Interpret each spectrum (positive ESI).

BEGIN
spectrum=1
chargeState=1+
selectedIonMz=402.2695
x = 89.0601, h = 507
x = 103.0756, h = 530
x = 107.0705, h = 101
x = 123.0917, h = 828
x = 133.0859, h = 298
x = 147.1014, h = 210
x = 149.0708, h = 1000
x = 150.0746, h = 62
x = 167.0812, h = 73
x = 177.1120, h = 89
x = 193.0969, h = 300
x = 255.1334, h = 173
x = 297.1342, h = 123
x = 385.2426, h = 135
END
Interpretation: Ion formula probably C17H40NO9+. Estimated probability 0.75. RT 150 s.
Fragment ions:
89.0601 C4H9O2+
103.0756 C5H11O2+
107.0705 C4H11O3+
133.0859 C6H13O3+
147.1014 C7H15O3+
177.1120 C8H17O4+
385.2426 C17H37O9+ (NH3 lost)

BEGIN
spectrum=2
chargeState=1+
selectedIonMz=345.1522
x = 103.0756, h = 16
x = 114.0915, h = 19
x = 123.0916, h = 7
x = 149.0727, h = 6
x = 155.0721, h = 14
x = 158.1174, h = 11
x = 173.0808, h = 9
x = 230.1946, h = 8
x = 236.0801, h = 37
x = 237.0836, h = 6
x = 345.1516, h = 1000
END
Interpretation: Ion formula probably C14H26NaO8+. RT 150 s.

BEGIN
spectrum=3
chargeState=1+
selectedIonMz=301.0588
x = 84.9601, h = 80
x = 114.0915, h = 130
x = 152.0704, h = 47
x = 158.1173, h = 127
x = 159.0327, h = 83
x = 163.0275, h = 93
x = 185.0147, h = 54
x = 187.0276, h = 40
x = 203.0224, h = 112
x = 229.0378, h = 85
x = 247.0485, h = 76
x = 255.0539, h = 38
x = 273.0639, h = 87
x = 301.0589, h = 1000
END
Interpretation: Likely metal adduct ion. Estimated probability 0.55. RT 151 s.

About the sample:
Species: Homo sapiens
Acquired on: Q Exactive
Preparation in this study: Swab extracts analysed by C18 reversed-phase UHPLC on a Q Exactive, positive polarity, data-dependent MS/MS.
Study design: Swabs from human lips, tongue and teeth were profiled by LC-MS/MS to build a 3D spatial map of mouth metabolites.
Method: C18 RP-UHPLC, Q Exactive, positive mode
Material: mouth swab
Dataset: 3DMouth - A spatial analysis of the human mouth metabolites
